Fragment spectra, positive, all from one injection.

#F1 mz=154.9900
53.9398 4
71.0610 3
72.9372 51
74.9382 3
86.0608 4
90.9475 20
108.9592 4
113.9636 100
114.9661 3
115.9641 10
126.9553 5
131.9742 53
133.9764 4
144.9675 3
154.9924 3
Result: Likely inorganic or metal-containing ion. (p = 0.80). Retention time: 218 s.

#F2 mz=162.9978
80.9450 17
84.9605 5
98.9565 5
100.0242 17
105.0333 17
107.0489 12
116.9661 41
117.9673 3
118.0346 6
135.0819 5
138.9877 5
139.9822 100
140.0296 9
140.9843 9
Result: Likely inorganic or metal-containing ion. (p = 0.80). Retention time: 219 s.

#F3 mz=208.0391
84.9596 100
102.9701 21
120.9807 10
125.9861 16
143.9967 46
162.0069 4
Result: Reads as calcium adduct ion (CaC7H10N3O2+). (p = 0.80). Retention time: 220 s.

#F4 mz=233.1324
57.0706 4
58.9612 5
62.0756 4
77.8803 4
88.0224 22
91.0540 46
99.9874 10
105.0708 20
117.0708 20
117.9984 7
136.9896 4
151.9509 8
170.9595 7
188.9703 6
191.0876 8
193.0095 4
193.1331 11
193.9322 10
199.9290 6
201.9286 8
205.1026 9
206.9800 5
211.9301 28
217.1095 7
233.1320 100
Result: Composition C18H17+; not identified further. A better scan would help confirm this. Retention time: 220 s.

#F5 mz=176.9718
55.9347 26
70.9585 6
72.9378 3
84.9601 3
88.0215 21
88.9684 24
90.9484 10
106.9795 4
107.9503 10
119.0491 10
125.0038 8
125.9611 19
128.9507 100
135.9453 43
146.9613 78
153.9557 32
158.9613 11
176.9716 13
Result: Likely inorganic or metal-containing ion. (p = 0.80). Retention time: 221 s.

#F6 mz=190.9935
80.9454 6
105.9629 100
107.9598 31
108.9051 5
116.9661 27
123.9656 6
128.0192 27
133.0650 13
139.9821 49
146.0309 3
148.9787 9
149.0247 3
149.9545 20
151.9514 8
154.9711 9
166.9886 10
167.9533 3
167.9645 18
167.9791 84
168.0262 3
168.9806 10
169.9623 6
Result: Likely inorganic or metal-containing ion. (p = 0.80). Retention time: 222 s.

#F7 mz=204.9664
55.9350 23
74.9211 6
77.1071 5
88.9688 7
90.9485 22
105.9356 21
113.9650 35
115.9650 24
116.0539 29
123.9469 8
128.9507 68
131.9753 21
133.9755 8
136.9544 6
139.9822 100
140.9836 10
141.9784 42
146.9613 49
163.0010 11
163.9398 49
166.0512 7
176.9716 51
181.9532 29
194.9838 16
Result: Likely inorganic or metal-containing ion. (p = 0.80). Retention time: 223 s.

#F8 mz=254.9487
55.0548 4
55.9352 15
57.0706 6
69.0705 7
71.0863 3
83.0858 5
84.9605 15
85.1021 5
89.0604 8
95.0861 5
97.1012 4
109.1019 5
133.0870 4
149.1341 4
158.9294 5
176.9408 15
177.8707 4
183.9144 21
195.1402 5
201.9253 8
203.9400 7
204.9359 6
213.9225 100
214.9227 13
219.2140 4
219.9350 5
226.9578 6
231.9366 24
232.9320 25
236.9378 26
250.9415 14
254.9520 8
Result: Likely inorganic or metal-containing ion. (p = 0.80). Retention time: 223 s.

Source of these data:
MS platform: Q Exactive
Preparation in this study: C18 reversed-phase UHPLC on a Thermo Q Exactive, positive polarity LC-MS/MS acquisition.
Run type: standard
Method: C18 RP-UHPLC, positive mode, Q Exactive
Dataset: ONR HumanStudy
